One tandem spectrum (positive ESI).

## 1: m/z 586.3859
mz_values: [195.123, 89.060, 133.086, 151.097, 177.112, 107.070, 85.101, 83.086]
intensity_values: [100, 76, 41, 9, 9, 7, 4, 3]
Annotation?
Small ions: 151.097 C6H15O4+, 107.070 C4H11O3+, 89.060 C4H9O2+. Possible markers: 89.060 (polyethylene glycol unit). Retention time: 760 s.

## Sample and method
Source given for the study: environmental samples
Mass spectrometer: Q Exactive
Study design: Non-targeted metabolomics of dissolved organic matter extracted from seawater of a Patagonian fjord. Samples were taken at several stations and depths.
Preparation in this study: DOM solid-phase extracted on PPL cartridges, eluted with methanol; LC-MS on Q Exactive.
Sample: extract: PPL solid-phase extraction, methanol; setting: water depth 12 m; material: seawater dissolved organic matter (PPL extract)
Title: DOM - Patagonia Fjord
